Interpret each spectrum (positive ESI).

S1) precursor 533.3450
(533.345, 1000) "C29H50NaO7+ precursor"
(89.060, 108)
(133.086, 54)
(71.086, 45) "C5H11+"
(87.044, 35) "C4H7O2+"
(57.070, 30) "C4H9+"
(59.050, 29) "C3H7O+"
(95.085, 28) "C7H11+"
(73.029, 28) "C3H5O2+"
(138.065, 27)
(81.070, 27) "C6H9+"
(307.262, 25) "C20H35O2+"
(109.101, 22) "C8H13+"
(85.101, 21) "C6H13+"
(111.041, 21) "C4H8NaO2+"
(197.079, 20) "C8H14NaO4+"
(227.201, 20) "C14H27O2+"
(67.054, 18) "C5H7+"
(181.083, 18) "C8H14NaO3+"
(447.235, 17) "C23H36NaO7+ (C6H14 lost)"
(153.052, 15) "C6H10NaO3+"
(69.070, 14) "C5H9+"
(269.136, 13) "C12H22NaO5+"
(255.232, 13) "C16H31O2+"
(93.070, 13) "C7H9+"
(55.055, 13) "C4H7+"
(109.026, 12) "C4H6NaO2+"
(177.112, 11)
(121.065, 10) "C8H9O+"
(94.039, 6)
(407.204, 6) "C20H32NaO7+ (C9H18 lost)"
(447.342, 6)
(83.086, 6) "C6H11+"
(107.085, 5) "C8H11+"
(105.070, 5) "C8H9+"
Result: Ion formula probably C29H50NaO7+. This ion alone may not settle the call. Estimated probability 0.69. Observed at 444 s.

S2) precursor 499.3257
(259.241, 1000) "C19H31+"
(95.085, 898) "C7H11+"
(119.085, 724) "C9H11+"
(81.070, 660) "C6H9+"
(67.054, 555) "C5H7+"
(175.148, 539) "C13H19+"
(147.117, 534) "C11H15+"
(133.101, 527)
(93.070, 501) "C7H9+"
(121.101, 499) "C9H13+"
(91.054, 482) "C7H7+"
(109.101, 469) "C8H13+"
(105.070, 465) "C8H9+"
(161.133, 464) "C12H17+"
(107.085, 395) "C8H11+"
(79.054, 358) "C6H7+"
(87.044, 351) "C4H7O2+"
(135.117, 346) "C10H15+"
(189.164, 340) "C14H21+"
(203.179, 307) "C15H23+"
(69.070, 242) "C5H9+"
(123.117, 240) "C9H15+"
(83.086, 239) "C6H11+"
(59.049, 232) "C3H7O+"
(57.070, 229) "C4H9+"
(89.060, 224)
(163.148, 196) "C12H19+"
(149.133, 192) "C11H17+"
(177.164, 189) "C13H21+"
(227.200, 170) "C14H27O2+"
(199.169, 147) "C12H23O2+"
(97.101, 133) "C7H13+"
(447.345, 127)
(137.132, 127) "C10H17+"
(158.964, 122)
(90.976, 118)
Result: Ion formula probably C27H47O8+. Estimated probability 0.56. Observed at 441 s.

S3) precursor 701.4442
(199.133, 1000) "C11H19O3+"
(701.445, 692) "C35H66NaO12+ precursor"
(89.060, 690) "C4H9O2+"
(87.044, 610) "C4H7O2+"
(255.232, 384) "C16H31O2+"
(215.128, 346) "C11H19O4+"
(133.086, 323)
(73.029, 217) "C3H5O2+"
(200.136, 183)
(131.070, 144) "C6H11O3+"
(67.055, 135) "C5H7+"
(227.200, 123) "C14H27O2+"
(109.101, 122) "C8H13+"
(177.112, 111) "C8H17O4+"
(81.070, 106) "C6H9+"
(256.235, 102)
(71.086, 94) "C5H11+"
(95.085, 93) "C7H11+"
(57.070, 93) "C4H9+"
(171.138, 92) "C10H19O2+"
(99.044, 81) "C5H7O2+"
(175.097, 78) "C8H15O4+"
(127.075, 75) "C7H11O2+"
(113.060, 72) "C6H9O2+"
(447.347, 72)
(97.101, 70) "C7H13+"
(93.070, 69) "C7H9+"
(85.101, 65) "C6H13+"
(79.054, 62) "C6H7+"
(91.054, 59) "C7H7+"
(216.131, 59)
(169.122, 56) "C10H17O2+"
(83.086, 55) "C6H11+"
(73.065, 55) "C4H9O+"
(55.055, 54) "C4H7+"
(59.050, 54) "C3H7O+"
Result: C35H66NaO12+; most likely C35H66O12 as [M+Na]+. No structure assigned. This ion alone may not settle the call. Estimated probability 0.87. Observed at 444 s.

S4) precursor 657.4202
(234.052, 1000) "C12H10O5+•"
(136.076, 375)
(87.044, 221) "C4H7O2+"
(255.232, 152) "C16H31O2+"
(89.060, 152) "C4H9O2+"
(235.056, 131)
(199.133, 119) "C11H19O3+"
(657.419, 118) "C33H62NaO11+ precursor"
(252.063, 103) "C12H12O6+•"
(133.086, 68)
(369.352, 61)
(147.117, 58) "C11H15+"
(95.085, 56) "C7H11+"
(131.070, 56) "C6H11O3+"
(142.026, 55)
(161.132, 54) "C12H17+"
(137.079, 53)
(109.101, 51) "C8H13+"
(81.070, 47) "C6H9+"
(288.084, 45)
(256.235, 41)
(269.247, 41) "C17H33O2+"
(227.200, 40)
(135.117, 40)
(175.097, 39)
(71.086, 38)
(83.049, 37)
(270.073, 35)
(215.128, 34)
(73.029, 33)
(57.070, 32)
(109.065, 31)
(94.065, 31)
(67.054, 30)
(370.354, 30)
(93.070, 29)
Result: Ion formula probably C33H62NaO11+. This ion alone may not settle the call. Estimated probability 0.66. Observed at 446 s.

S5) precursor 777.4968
(777.497, 1000) "C38H74NaO14+ precursor"
(89.060, 322) "C4H9O2+"
(87.044, 164) "C4H7O2+"
(133.086, 163)
(81.070, 109) "C6H9+"
(95.085, 104) "C7H11+"
(93.070, 93) "C7H9+"
(121.101, 91) "C9H13+"
(67.054, 80) "C5H7+"
(71.086, 73) "C5H11+"
(109.101, 71) "C8H13+"
(135.117, 71) "C10H15+"
(107.086, 70) "C8H11+"
(133.101, 69)
(131.086, 67) "C10H11+"
(105.070, 62) "C8H9+"
(119.086, 61) "C9H11+"
(177.112, 59) "C8H17O4+"
(171.138, 58) "C10H19O2+"
(145.101, 56) "C11H13+"
(91.054, 52) "C7H7+"
(172.142, 49)
(73.029, 49) "C3H5O2+"
(57.070, 47) "C4H9+"
(159.117, 47) "C12H15+"
(147.117, 46) "C11H15+"
(339.306, 46) "C25H39+"
(79.055, 44) "C6H7+"
(187.148, 43) "C14H19+"
(161.132, 42) "C12H17+"
(175.148, 40) "C13H19+"
(85.101, 40) "C6H13+"
(149.132, 34) "C11H17+"
(189.164, 34) "C14H21+"
(117.070, 33) "C9H9+"
(185.133, 32) "C14H17+"
Result: Tentatively CCCCCCCC(=O)OCCOCCOCCOCCOCCOCCOCCOCCOCCOCCOCCOC(=O)CCCCCCC or a related isomer (C38H74O14, [M+Na]+). This ion alone may not settle the call. Estimated probability 0.51. Observed at 444 s.

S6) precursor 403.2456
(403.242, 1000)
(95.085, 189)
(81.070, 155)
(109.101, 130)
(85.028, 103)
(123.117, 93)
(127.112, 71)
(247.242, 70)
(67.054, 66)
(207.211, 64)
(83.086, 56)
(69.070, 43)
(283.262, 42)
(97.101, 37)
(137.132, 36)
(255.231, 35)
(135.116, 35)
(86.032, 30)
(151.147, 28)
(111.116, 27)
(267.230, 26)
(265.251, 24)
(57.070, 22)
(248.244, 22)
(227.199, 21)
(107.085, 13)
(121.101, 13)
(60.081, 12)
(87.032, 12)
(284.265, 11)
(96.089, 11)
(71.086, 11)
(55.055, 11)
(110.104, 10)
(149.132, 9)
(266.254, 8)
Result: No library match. Candidate ion formulas, none certain: C22H36NaO5+, score 0.10. Fragments with one fitting formula: 137.132 C10H17+, 127.112 C8H15O+, 123.117 C9H15+, 121.101 C9H13+, 109.101 C8H13+, 107.085 C8H11+, 97.101 C7H13+, 95.085 C7H11+, 85.028 C4H5O2+, 83.086 C6H11+, 81.070 C6H9+, 71.086 C5H11+, 69.070 C5H9+, 67.054 C5H7+, 60.081 C3H10N+, 57.070 C4H9+, 55.055 C4H7+. Possible markers: 85.028 (the acylcarnitine marker). Observed at 446 s.

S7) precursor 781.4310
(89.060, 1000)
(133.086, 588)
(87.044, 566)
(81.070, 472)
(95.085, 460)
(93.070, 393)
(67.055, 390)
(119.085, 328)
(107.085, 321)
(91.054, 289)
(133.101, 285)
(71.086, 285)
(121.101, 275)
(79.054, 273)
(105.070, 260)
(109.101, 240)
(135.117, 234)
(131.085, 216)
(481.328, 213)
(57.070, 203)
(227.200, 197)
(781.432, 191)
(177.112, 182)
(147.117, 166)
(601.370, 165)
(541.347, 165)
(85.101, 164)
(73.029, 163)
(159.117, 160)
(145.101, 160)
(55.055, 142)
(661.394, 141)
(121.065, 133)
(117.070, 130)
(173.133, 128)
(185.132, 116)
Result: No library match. Formula: undetermined. Fragments with one fitting formula: 173.133 C13H17+, 159.117 C12H15+, 147.117 C11H15+, 145.101 C11H13+, 135.117 C10H15+, 131.085 C10H11+, 121.101 C9H13+, 121.065 C8H9O+, 119.085 C9H11+, 117.070 C9H9+, 109.101 C8H13+, 107.085 C8H11+, 105.070 C8H9+, 95.085 C7H11+, 93.070 C7H9+, 91.054 C7H7+, 89.060 C4H9O2+, 87.044 C4H7O2+, 85.101 C6H13+, 81.070 C6H9+, 79.054 C6H7+, 73.029 C3H5O2+, 71.086 C5H11+, 67.055 C5H7+, 57.070 C4H9+, 55.055 C4H7+. Possible markers: 91.054 (benzyl or tropylium), 89.060 (polyethylene glycol unit). Observed at 443 s.

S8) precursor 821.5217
(821.523, 1000) "C40H78NaO15+ precursor"
(89.060, 800) "C4H9O2+"
(133.086, 428)
(87.044, 400) "C4H7O2+"
(71.086, 163) "C5H11+"
(177.113, 156) "C8H17O4+"
(91.054, 133) "C7H7+"
(85.101, 115) "C6H13+"
(95.086, 112) "C7H11+"
(131.086, 110) "C10H11+"
(73.029, 105) "C3H5O2+"
(93.070, 101) "C7H9+"
(67.054, 98) "C5H7+"
(159.117, 98) "C12H15+"
(107.085, 97) "C8H11+"
(171.138, 94) "C10H19O2+"
(131.070, 93) "C6H11O3+"
(81.070, 89) "C6H9+"
(121.064, 86) "C8H9O+"
(117.070, 86) "C9H9+"
(105.070, 84) "C8H9+"
(133.101, 84)
(172.142, 83)
(121.101, 79) "C9H13+"
(79.054, 78) "C6H7+"
(109.101, 69) "C8H13+"
(247.205, 69) "C17H27O+"
(57.070, 44) "C4H9+"
(447.346, 44)
(145.101, 42) "C11H13+"
(677.409, 37) "C32H62NaO13+ (C8H16O2 lost)"
(173.144, 36)
(188.103, 35)
(59.050, 35) "C3H7O+"
(135.117, 33) "C10H15+"
(171.117, 33) "C13H15+"
Result: Tentatively CCCCCCCC(=O)OCCOCCOCCOCCOCCOCCOCCOCCOCCOCCOCCOCCOC(=O)CCCCCCC or a related isomer (C40H78O15, [M+Na]+). This ion alone may not settle the call. Estimated probability 0.51. Observed at 441 s.

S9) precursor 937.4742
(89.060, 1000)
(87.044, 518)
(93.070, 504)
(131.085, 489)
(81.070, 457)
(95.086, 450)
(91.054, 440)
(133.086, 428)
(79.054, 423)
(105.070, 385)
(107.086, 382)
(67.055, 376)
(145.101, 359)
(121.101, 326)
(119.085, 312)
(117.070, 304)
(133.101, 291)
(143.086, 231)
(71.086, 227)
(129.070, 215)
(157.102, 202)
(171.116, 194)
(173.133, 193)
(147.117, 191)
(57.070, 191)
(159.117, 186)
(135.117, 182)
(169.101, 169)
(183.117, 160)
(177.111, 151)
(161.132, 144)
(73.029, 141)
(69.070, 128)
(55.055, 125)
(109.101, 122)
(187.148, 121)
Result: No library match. Formula: undetermined. Fragments with one fitting formula: 169.101 C13H13+, 159.117 C12H15+, 147.117 C11H15+, 145.101 C11H13+, 143.086 C11H11+, 135.117 C10H15+, 131.085 C10H11+, 129.070 C10H9+, 121.101 C9H13+, 119.085 C9H11+, 117.070 C9H9+, 109.101 C8H13+, 107.086 C8H11+, 105.070 C8H9+, 95.086 C7H11+, 93.070 C7H9+, 91.054 C7H7+, 89.060 C4H9O2+, 87.044 C4H7O2+, 81.070 C6H9+, 79.054 C6H7+, 73.029 C3H5O2+, 71.086 C5H11+, 69.070 C5H9+, 67.055 C5H7+, 57.070 C4H9+, 55.055 C4H7+. Possible markers: 91.054 (benzyl or tropylium), 89.060 (polyethylene glycol unit). Observed at 443 s.

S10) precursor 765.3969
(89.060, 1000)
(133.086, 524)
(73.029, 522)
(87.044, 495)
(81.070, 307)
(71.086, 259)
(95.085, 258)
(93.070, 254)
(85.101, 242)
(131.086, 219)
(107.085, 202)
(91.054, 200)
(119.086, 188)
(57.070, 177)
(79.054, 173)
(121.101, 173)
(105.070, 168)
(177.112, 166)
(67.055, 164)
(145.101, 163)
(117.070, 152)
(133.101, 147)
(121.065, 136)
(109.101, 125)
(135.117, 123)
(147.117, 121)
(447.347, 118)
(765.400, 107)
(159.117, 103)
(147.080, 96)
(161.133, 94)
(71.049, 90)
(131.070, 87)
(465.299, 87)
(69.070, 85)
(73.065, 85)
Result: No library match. Formula: undetermined. Fragments with one fitting formula: 161.133 C12H17+, 159.117 C12H15+, 147.117 C11H15+, 145.101 C11H13+, 135.117 C10H15+, 131.086 C10H11+, 131.070 C6H11O3+, 121.101 C9H13+, 121.065 C8H9O+, 119.086 C9H11+, 117.070 C9H9+, 109.101 C8H13+, 107.085 C8H11+, 105.070 C8H9+, 95.085 C7H11+, 93.070 C7H9+, 91.054 C7H7+, 89.060 C4H9O2+, 87.044 C4H7O2+, 85.101 C6H13+, 81.070 C6H9+, 79.054 C6H7+, 73.065 C4H9O+, 73.029 C3H5O2+, 71.086 C5H11+, 71.049 C4H7O+, 69.070 C5H9+, 67.055 C5H7+, 57.070 C4H9+. Possible markers: 91.054 (benzyl or tropylium), 89.060 (polyethylene glycol unit). Observed at 443 s.

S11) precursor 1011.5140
(89.060, 1000) "C4H9O2+"
(91.054, 939) "C7H7+"
(81.070, 897) "C6H9+"
(93.070, 887) "C7H9+"
(67.055, 828) "C5H7+"
(95.085, 772) "C7H11+"
(119.085, 766) "C9H11+"
(79.054, 695) "C6H7+"
(105.070, 691) "C8H9+"
(131.085, 674) "C10H11+"
(87.044, 644) "C4H7O2+"
(107.085, 619) "C8H11+"
(117.070, 591) "C9H9+"
(133.086, 542)
(133.101, 530)
(121.101, 502) "C9H13+"
(145.101, 462) "C11H13+"
(143.086, 423) "C11H11+"
(147.117, 360) "C11H15+"
(171.117, 354) "C13H15+"
(159.117, 336) "C12H15+"
(129.070, 335) "C10H9+"
(109.101, 323) "C8H13+"
(157.101, 307) "C12H13+"
(71.086, 256) "C5H11+"
(185.132, 229) "C14H17+"
(169.101, 228) "C13H13+"
(173.132, 220) "C13H17+"
(55.055, 217) "C4H7+"
(155.086, 198) "C12H11+"
(135.117, 196) "C10H15+"
(69.070, 192) "C5H9+"
(95.049, 190) "C6H7O+"
(181.101, 189) "C14H13+"
(183.117, 187) "C14H15+"
(57.070, 177) "C4H9+"
Result: C49H80NaO20+; most likely C49H80O20 as [M+Na]+. No structure assigned. This ion alone may not settle the call. Estimated probability 0.70. Observed at 443 s.

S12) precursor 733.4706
(733.471, 1000) "C36H70NaO13+ precursor"
(89.060, 220) "C4H9O2+"
(87.044, 113) "C4H7O2+"
(133.086, 107)
(71.086, 64) "C5H11+"
(81.070, 41) "C6H9+"
(57.070, 38) "C4H9+"
(177.112, 35) "C8H17O4+"
(73.029, 32) "C3H5O2+"
(93.070, 31) "C7H9+"
(91.054, 29) "C7H7+"
(67.055, 29) "C5H7+"
(171.138, 29) "C10H19O2+"
(95.085, 28) "C7H11+"
(107.086, 27) "C8H11+"
(133.101, 27)
(85.101, 24) "C6H13+"
(105.070, 24) "C8H9+"
(589.358, 23) "C28H54NaO11+ (C8H16O2 lost)"
(121.065, 23) "C8H9O+"
(119.085, 22) "C9H11+"
(109.101, 22) "C8H13+"
(172.141, 22)
(79.054, 21) "C6H7+"
(73.065, 20) "C4H9O+"
(145.101, 20) "C11H13+"
(447.348, 20)
(131.085, 17) "C10H11+"
(121.101, 16) "C9H13+"
(159.117, 15) "C12H15+"
(117.070, 15) "C9H9+"
(71.049, 14) "C4H7O+"
(135.117, 14) "C10H15+"
(69.070, 14) "C5H9+"
(227.201, 13) "C14H27O2+"
(102.067, 9)
Result: Tentatively CCCCCCCC(=O)OCCOCCOCCOCCOCCOCCOCCOCCOCCOCCOC(=O)C(CC)CCCC or a related isomer (C36H70O13, [M+Na]+). This ion alone may not settle the call. Estimated probability 0.50. Observed at 446 s.

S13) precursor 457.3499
(457.351, 1000) "C24H50NaO6+ precursor"
(115.037, 352) "C3H8NaO3+"
(87.044, 43) "C4H7O2+"
(89.060, 28)
(57.070, 22) "C4H9+"
(365.303, 17) "C21H42NaO3+ (C3H8O3 lost)"
(95.086, 14) "C7H11+"
(133.086, 13)
(81.070, 13)
(121.101, 12)
(109.101, 10)
(71.086, 10)
(67.055, 10)
Result: Ion formula probably C24H50NaO6+. Estimated probability 0.61. Observed at 445 s.

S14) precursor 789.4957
(789.496, 1000) "C39H74NaO14+ precursor"
(89.060, 937) "C4H9O2+"
(199.133, 607) "C11H19O3+"
(87.044, 501) "C4H7O2+"
(133.086, 471)
(255.232, 279) "C16H31O2+"
(171.138, 253) "C10H19O2+"
(73.029, 222) "C3H5O2+"
(215.127, 209) "C11H19O4+"
(81.070, 186) "C6H9+"
(227.200, 156) "C14H27O2+"
(67.055, 154) "C5H7+"
(109.101, 151) "C8H13+"
(71.086, 138) "C5H11+"
(95.085, 134) "C7H11+"
(121.101, 124) "C9H13+"
(79.054, 124) "C6H7+"
(93.070, 117) "C7H9+"
(91.054, 115) "C7H7+"
(57.070, 114) "C4H9+"
(85.101, 98) "C6H13+"
(105.070, 97) "C8H9+"
(177.112, 96) "C8H17O4+"
(133.101, 95)
(200.137, 92)
(113.060, 91) "C6H9O2+"
(73.065, 91) "C4H9O+"
(131.086, 85) "C10H11+"
(145.101, 82) "C11H13+"
(172.142, 81)
(107.085, 80) "C8H11+"
(117.070, 78) "C9H9+"
(175.096, 74) "C8H15O4+"
(135.117, 72) "C10H15+"
(147.117, 71) "C11H15+"
(131.070, 71) "C6H11O3+"
Result: C39H74NaO14+; most likely C39H74O14 as [M+Na]+. No structure assigned. This ion alone may not settle the call. Estimated probability 0.81. Observed at 441 s.

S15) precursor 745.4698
(199.133, 1000) "C11H19O3+"
(745.471, 868) "C37H70NaO13+ precursor"
(89.060, 772) "C4H9O2+"
(87.044, 473) "C4H7O2+"
(133.086, 376)
(215.128, 343) "C11H19O4+"
(255.231, 256) "C16H31O2+"
(73.029, 194) "C3H5O2+"
(200.136, 179)
(67.055, 168) "C5H7+"
(109.101, 129) "C8H13+"
(227.200, 128) "C14H27O2+"
(81.070, 121) "C6H9+"
(71.086, 112) "C5H11+"
(131.070, 102) "C6H11O3+"
(171.138, 96) "C10H19O2+"
(177.112, 92) "C8H17O4+"
(95.085, 92) "C7H11+"
(57.070, 83) "C4H9+"
(447.346, 75) "C26H48NaO4+"
(113.060, 74) "C6H9O2+"
(121.101, 71) "C9H13+"
(107.085, 70) "C8H11+"
(216.131, 68)
(85.101, 68) "C6H13+"
(79.054, 68) "C6H7+"
(93.070, 66) "C7H9+"
(99.044, 65) "C5H7O2+"
(97.101, 65) "C7H13+"
(119.085, 65) "C9H11+"
(256.236, 64)
(73.065, 61) "C4H9O+"
(127.075, 61) "C7H11O2+"
(131.085, 58) "C10H11+"
(91.054, 56) "C7H7+"
(145.101, 54) "C11H13+"
Result: C37H70NaO13+; most likely C37H70O13 as [M+Na]+. No structure assigned. This ion alone may not settle the call. Estimated probability 0.78. Observed at 442 s.

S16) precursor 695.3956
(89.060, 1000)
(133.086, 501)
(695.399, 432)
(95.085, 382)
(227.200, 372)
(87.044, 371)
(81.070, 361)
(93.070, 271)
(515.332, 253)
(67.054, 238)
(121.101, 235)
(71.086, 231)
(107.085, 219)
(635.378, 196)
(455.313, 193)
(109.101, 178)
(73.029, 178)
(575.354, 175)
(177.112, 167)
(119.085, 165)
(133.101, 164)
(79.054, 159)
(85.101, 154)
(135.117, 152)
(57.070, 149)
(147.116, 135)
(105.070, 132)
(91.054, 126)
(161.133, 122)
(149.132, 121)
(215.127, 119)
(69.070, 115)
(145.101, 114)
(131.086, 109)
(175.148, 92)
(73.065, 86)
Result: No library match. Candidate ion formulas, none certain: C32H59N2O14+, score 0.36. Mass differences fit C6H12O6 to 515.332. Fragments with one fitting formula: 161.133 C12H17+, 149.132 C11H17+, 147.116 C11H15+, 145.101 C11H13+, 135.117 C10H15+, 131.086 C10H11+, 121.101 C9H13+, 119.085 C9H11+, 109.101 C8H13+, 107.085 C8H11+, 105.070 C8H9+, 95.085 C7H11+, 93.070 C7H9+, 91.054 C7H7+, 89.060 C4H9O2+, 87.044 C4H7O2+, 85.101 C6H13+, 81.070 C6H9+, 79.054 C6H7+, 73.065 C4H9O+, 73.029 C3H5O2+, 71.086 C5H11+, 69.070 C5H9+, 67.054 C5H7+, 57.070 C4H9+. Possible markers: 89.060 (polyethylene glycol unit). Observed at 445 s.

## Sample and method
Source: Homo sapiens
Mass spectrometer: Q Exactive
Study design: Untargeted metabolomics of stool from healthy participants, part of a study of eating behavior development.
This injection: clinical group: healthy; method: C18 RP-UHPLC, Q Exactive, positive mode; material: stool; extract: ethanol-water (9:1)
Project: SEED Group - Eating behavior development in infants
